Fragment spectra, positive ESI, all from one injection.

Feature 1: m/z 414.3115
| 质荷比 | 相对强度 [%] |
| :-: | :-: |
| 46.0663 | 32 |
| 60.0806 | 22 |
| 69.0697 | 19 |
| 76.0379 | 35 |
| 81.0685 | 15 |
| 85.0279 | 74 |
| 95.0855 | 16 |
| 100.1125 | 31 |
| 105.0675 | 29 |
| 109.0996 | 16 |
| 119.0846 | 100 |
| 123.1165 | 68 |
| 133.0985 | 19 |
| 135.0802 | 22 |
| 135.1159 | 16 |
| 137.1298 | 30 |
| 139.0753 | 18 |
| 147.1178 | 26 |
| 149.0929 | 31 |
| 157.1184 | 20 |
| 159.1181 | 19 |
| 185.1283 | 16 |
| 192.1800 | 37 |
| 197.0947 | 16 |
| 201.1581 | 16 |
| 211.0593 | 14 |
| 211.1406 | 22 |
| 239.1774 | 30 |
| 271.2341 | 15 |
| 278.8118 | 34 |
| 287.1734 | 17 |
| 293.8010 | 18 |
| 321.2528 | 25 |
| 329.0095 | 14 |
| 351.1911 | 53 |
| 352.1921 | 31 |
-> By mass alone: 147.1178 C11H15+, 123.1165 C9H15+, 100.1125 C6H14N+, 95.0855 C7H11+, 85.0279 C4H5O2+, 69.0697 C5H9+, 60.0806 C3H10N+, 46.0663 C2H8N+. Possible markers: 85.0279 (the acylcarnitine marker).

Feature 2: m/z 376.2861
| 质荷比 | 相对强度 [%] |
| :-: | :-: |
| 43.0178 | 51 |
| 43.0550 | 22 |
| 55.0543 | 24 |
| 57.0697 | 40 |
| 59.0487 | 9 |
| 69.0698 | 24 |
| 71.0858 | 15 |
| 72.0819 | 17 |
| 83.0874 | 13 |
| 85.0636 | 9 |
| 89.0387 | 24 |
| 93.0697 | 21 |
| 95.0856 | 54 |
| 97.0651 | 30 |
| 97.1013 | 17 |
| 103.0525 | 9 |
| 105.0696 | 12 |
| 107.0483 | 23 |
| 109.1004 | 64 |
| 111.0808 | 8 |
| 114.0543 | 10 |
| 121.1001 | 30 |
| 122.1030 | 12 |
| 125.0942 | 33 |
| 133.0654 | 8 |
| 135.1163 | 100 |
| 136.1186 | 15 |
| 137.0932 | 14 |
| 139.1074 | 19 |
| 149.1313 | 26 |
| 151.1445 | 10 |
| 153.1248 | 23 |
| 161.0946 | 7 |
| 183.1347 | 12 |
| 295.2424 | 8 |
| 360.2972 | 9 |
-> Formula candidates: C23H38NO3+ 0.66. Assuming C23H38NO3+: assigned ions: 295.2424 C22H31+, 149.1313 C11H17+, 135.1163 C10H15+, 133.0654 C9H9O+, 121.1001 C9H13+, 114.0543 C5H8NO2+, 111.0808 C7H11O+, 109.1004 C8H13+, 107.0483 C7H7O+, 105.0696 C8H9+, 97.1013 C7H13+, 97.0651 C6H9O+, 95.0856 C7H11+, 93.0697 C7H9+, 89.0387 C7H5+, 85.0636 C5H9O+, 71.0858 C5H11+, 69.0698 C5H9+, 59.0487 C3H7O+, 57.0697 C4H9+, 55.0543 C4H7+, 43.0550 C3H7+, 43.0178 C2H3O+.

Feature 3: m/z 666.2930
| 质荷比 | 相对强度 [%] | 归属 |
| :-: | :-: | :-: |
| 86.0944 | 8 |  |
| 155.0677 | 8 | C6H9N3O2+• |
| 249.8472 | 7 |  |
| 252.8464 | 9 |  |
| 279.2602 | 10 |  |
| 283.1070 | 11 | C16H15N2O3+ |
| 299.2363 | 7 | C21H31O+ |
| 309.0871 | 7 | C17H13N2O4+ |
| 334.1087 | 13 |  |
| 347.1400 | 13 |  |
| 356.1794 | 8 | C16H26N3O6+ |
| 384.1624 | 14 |  |
| 401.1286 | 12 | C27H17N2O2+ |
| 405.1989 | 13 | C21H29N2O6+ |
| 455.3523 | 6 |  |
| 468.2164 | 20 |  |
| 478.1167 | 13 | C26H16N5O5+ loss of C11H24O2 |
| 486.2391 | 8 |  |
| 502.8036 | 7 |  |
| 504.2415 | 28 |  |
| 510.2703 | 13 |  |
| 516.1862 | 12 | C27H26N5O6+ loss of C10H14O |
| 516.2078 | 8 | C36H26N3O+ loss of CH14N2O6 |
| 529.2334 | 8 |  |
| 530.2136 | 6 | C31H32NO7+ loss of C6H8N4 |
| 541.6277 | 18 |  |
| 546.2462 | 7 |  |
| 547.1154 | 8 |  |
| 564.2341 | 6 | C35H34NO6+ loss of C2H6N4O |
| 597.2681 | 7 | C34H37N4O6+ loss of C3H3NO |
| 609.0617 | 7 |  |
| 625.2910 | 6 | C35H39N5O6+• |
| 626.1321 | 7 |  |
| 635.1974 | 12 |  |
| 648.2766 | 55 | C37H38N5O6+ loss of H2O |
| 666.2945 | 100 | precursor |
-> Tentative composition C37H40N5O7+. Estimated probability 0.54.

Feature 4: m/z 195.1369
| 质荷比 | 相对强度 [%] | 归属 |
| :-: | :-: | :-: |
| 41.0398 | 14 |  |
| 43.0543 | 10 | C3H7+ loss of C9H12O2 |
| 55.0544 | 16 | C4H7+ loss of C8H12O2 |
| 57.9357 | 4 |  |
| 59.0487 | 12 | C3H7O+ loss of C9H12O |
| 69.0518 | 6 |  |
| 77.0403 | 5 |  |
| 79.0529 | 31 |  |
| 81.0691 | 13 | C6H9+ loss of C6H10O2 |
| 85.0630 | 15 |  |
| 91.0551 | 19 | C7H7+ loss of C5H12O2 |
| 93.0689 | 32 | C7H9+ loss of C5H10O2 |
| 95.0844 | 7 | C7H11+ loss of C5H8O2 |
| 97.0655 | 20 | C6H9O+ loss of C6H10O |
| 99.0815 | 21 | C6H11O+ loss of C6H8O |
| 107.0472 | 17 |  |
| 107.0849 | 12 | C8H11+ loss of C4H8O2 |
| 108.0561 | 7 |  |
| 121.1009 | 3 |  |
| 125.9732 | 4 |  |
| 134.9221 | 8 |  |
| 136.0451 | 12 |  |
| 136.9894 | 17 |  |
| 137.0584 | 7 | C8H9O2+ loss of C4H10 |
| 137.1320 | 3 |  |
| 138.0993 | 11 |  |
| 141.0679 | 4 |  |
| 150.9107 | 6 |  |
| 154.0746 | 13 |  |
| 161.0137 | 11 |  |
| 165.0644 | 17 |  |
| 165.0907 | 100 | C10H13O2+ loss of C2H6 |
| 168.9879 | 7 |  |
| 177.0265 | 5 |  |
| 180.1149 | 24 | C11H16O2+• |
-> Tentative composition C12H19O2+. Estimated probability 0.69.
Possible structures for C12H18O2 [M+H]+ (probability): 23% Sedanolide, CCCCC1OC(=O)C2=CCCCC21; 3% C=C(C)C1CC=C(C)C(OC(C)=O)C1; 74% something else

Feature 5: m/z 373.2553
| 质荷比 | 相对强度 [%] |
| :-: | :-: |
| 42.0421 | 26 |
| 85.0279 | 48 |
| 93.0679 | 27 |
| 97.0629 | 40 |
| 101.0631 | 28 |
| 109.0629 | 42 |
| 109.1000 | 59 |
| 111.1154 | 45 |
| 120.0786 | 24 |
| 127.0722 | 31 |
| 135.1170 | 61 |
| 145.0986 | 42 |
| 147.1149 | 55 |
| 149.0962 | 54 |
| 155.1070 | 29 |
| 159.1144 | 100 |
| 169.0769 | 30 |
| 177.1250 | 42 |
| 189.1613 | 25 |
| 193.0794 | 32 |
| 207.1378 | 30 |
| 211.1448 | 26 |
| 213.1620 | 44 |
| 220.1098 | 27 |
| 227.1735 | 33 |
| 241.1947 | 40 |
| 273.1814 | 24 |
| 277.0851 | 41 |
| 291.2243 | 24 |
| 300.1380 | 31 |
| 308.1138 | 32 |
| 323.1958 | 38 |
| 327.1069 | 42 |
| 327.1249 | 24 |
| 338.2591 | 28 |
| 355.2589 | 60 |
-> By mass alone: 155.1070 C9H15O2+, 135.1170 C10H15+, 85.0279 C4H5O2+.

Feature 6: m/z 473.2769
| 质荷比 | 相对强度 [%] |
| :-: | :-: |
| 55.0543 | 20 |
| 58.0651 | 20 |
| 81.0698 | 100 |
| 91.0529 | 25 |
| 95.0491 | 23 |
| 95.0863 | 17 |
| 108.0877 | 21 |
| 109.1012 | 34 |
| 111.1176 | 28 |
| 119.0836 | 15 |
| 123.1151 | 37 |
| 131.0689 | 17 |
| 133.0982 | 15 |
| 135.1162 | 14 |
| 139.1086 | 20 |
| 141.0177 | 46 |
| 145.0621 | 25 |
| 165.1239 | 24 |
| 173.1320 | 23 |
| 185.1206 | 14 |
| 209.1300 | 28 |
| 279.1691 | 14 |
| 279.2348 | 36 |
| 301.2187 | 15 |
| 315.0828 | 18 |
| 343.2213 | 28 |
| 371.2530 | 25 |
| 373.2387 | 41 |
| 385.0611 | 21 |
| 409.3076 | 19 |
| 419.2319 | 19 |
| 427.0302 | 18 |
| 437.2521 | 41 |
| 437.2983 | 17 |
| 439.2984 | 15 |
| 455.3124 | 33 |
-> Neutral losses: HCl to 437.2983. By mass alone: 173.1320 C13H17+, 135.1162 C10H15+, 111.1176 C8H15+, 109.1012 C8H13+, 95.0863 C7H11+, 81.0698 C6H9+, 58.0651 C3H8N+, 55.0543 C4H7+.

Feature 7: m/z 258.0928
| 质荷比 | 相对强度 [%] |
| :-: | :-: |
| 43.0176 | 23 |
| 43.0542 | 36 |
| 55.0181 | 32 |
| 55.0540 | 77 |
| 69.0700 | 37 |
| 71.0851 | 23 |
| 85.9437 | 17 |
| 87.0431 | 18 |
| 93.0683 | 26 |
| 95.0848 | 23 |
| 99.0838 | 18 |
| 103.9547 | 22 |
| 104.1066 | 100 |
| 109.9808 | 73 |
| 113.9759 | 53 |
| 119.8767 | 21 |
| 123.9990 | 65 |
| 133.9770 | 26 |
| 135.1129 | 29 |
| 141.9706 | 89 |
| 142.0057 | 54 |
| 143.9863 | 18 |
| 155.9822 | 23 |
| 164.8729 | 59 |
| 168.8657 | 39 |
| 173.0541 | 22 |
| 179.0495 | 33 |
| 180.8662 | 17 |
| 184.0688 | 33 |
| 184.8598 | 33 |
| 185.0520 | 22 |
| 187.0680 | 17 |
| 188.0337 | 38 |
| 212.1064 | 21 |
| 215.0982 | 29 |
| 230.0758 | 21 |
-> By mass alone: 104.1066 C5H14NO+, 87.0431 C4H7O2+, 71.0851 C5H11+, 69.0700 C5H9+, 55.0540 C4H7+, 55.0181 C3H3O+, 43.0542 C3H7+, 43.0176 C2H3O+. Possible markers: 104.1066 (choline).

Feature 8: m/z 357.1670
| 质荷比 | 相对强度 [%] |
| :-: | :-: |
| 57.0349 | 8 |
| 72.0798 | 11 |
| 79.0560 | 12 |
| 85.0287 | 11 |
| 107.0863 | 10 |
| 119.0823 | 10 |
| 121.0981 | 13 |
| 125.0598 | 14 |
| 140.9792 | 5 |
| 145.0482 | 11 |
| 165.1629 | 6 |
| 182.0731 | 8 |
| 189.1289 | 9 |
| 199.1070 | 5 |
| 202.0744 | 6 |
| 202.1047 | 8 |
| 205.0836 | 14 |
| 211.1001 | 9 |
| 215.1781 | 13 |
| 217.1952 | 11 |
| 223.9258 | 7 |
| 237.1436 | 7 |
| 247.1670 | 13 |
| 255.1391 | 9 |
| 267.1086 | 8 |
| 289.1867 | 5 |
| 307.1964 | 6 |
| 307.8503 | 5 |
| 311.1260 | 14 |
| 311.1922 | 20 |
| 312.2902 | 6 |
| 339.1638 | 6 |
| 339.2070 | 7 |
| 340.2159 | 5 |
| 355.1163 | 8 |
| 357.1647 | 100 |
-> Tentative composition C19H26NaO5+.

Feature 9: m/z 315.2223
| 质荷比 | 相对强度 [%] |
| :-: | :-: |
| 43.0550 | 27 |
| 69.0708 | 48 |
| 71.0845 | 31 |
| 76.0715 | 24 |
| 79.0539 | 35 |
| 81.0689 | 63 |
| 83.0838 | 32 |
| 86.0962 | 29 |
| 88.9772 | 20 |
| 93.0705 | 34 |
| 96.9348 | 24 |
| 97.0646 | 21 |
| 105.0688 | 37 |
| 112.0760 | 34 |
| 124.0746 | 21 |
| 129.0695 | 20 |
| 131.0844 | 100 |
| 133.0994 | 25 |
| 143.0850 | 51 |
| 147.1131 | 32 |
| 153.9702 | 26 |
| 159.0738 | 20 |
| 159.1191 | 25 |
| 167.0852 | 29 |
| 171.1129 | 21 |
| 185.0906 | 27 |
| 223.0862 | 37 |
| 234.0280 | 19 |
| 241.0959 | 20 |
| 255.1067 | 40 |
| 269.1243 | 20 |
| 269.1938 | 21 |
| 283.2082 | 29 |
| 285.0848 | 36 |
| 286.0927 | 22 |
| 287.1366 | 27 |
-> By mass alone: 93.0705 C7H9+, 86.0962 C5H12N+, 79.0539 C6H7+, 71.0845 C5H11+, 69.0708 C5H9+, 43.0550 C3H7+. Possible markers: 86.0962 (leucine or isoleucine immonium).

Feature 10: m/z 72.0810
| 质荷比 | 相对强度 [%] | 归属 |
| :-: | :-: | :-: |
| 42.0344 | 82 | C2H4N+ loss of C2H6 |
| 44.0502 | 100 | C2H6N+ loss of C2H4 |
| 44.0729 | 3 |  |
| 51.3882 | 3 |  |
| 55.0546 | 58 | C4H7+ loss of NH3 |
| 55.9345 | 51 |  |
| 55.9563 | 35 |  |
| 56.0509 | 7 |  |
| 57.0580 | 92 |  |
| 57.0882 | 3 |  |
| 70.0647 | 72 |  |
| 70.0983 | 3 |  |
| 72.0784 | 18 |  |
-> C4H10N+; most likely C4H9N as [M+H]+. No structure assigned. Estimated probability 0.92.

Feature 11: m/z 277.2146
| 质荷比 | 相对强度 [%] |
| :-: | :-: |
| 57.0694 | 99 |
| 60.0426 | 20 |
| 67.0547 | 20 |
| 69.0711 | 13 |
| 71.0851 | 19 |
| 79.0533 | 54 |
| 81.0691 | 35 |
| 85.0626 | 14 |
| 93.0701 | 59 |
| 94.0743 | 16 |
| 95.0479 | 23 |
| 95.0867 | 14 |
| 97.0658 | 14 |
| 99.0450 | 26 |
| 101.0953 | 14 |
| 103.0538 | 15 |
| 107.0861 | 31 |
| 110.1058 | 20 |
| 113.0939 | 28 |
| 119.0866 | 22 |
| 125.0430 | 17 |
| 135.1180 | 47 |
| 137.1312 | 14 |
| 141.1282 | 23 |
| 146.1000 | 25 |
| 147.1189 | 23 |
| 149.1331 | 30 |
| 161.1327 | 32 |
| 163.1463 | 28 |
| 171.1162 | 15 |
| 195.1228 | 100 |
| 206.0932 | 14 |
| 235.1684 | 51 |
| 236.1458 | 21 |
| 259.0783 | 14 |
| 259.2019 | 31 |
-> Neutral losses: C3H6 to 235.1684. By mass alone: 161.1327 C12H17+, 141.1282 C9H17O+, 103.0538 C8H7+, 99.0450 C5H7O2+, 97.0658 C6H9O+, 93.0701 C7H9+, 71.0851 C5H11+, 67.0547 C5H7+, 57.0694 C4H9+.

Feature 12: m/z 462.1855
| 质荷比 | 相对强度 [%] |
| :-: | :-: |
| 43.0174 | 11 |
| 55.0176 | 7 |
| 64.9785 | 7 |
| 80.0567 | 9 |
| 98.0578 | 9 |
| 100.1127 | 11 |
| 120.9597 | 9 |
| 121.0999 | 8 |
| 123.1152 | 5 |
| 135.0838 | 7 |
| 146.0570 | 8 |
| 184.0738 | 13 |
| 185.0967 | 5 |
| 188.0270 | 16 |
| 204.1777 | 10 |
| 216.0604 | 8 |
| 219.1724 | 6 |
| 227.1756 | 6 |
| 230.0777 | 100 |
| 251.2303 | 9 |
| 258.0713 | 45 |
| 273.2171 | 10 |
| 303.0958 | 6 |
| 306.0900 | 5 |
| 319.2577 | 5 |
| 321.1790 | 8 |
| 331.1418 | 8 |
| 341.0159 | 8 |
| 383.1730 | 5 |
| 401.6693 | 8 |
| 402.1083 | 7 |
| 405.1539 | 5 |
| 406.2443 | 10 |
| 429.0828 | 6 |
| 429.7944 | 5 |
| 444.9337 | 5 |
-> By mass alone: 100.1127 C6H14N+, 55.0176 C3H3O+, 43.0174 C2H3O+.

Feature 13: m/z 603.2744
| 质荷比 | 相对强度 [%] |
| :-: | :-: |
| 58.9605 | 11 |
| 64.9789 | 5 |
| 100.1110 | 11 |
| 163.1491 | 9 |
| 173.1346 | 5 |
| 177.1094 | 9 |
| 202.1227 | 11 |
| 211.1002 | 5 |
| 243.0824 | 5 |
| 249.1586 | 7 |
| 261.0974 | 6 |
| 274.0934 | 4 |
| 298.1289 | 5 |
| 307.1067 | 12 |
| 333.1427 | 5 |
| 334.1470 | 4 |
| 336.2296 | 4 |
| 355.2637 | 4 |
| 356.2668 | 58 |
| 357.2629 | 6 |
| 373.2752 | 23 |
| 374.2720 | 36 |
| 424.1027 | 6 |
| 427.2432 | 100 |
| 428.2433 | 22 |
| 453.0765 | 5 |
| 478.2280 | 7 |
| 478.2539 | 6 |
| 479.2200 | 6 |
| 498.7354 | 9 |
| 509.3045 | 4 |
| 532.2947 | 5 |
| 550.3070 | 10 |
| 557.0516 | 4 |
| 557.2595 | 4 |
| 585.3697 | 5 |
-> Neutral losses: C6H8O6 to 427.2432. By mass alone: 163.1491 C12H19+, 100.1110 C6H14N+.

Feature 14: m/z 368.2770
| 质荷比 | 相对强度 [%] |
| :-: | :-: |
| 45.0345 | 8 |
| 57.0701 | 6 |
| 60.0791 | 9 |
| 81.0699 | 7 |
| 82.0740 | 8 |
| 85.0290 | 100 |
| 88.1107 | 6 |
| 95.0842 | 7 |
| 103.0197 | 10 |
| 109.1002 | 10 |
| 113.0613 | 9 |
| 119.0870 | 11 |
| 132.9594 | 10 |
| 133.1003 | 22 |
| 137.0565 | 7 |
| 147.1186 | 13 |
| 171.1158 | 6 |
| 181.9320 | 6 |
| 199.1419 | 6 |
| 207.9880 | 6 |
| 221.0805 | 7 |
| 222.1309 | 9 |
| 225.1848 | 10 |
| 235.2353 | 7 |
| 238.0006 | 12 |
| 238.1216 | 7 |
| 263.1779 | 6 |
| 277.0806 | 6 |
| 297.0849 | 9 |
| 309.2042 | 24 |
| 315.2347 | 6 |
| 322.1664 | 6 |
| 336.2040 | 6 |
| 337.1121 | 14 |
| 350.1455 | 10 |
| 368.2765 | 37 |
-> Formula candidates: C21H38NO4+ 0.17. Neutral losses: C3H9N to 309.2042. By mass alone: 85.0290 C4H5O2+, 81.0699 C6H9+, 57.0701 C4H9+, 45.0345 C2H5O+. Possible markers: 85.0290 (the acylcarnitine marker).

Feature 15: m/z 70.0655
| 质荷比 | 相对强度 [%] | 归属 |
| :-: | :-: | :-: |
| 43.0548 | 43 | C3H7+ loss of HCN |
| 43.0808 | 2 |  |
| 53.0398 | 4 |  |
| 55.0400 | 5 |  |
| 68.0485 | 12 |  |
| 70.0654 | 100 | precursor |
-> The ion is C4H8N+. Estimated probability 0.99.

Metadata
Species: Homo sapiens
Instrument: 6545 Q-TOF LC/MS
Study: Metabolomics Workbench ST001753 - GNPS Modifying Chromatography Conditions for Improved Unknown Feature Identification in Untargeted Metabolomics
Keywords: GNPS
MassIVE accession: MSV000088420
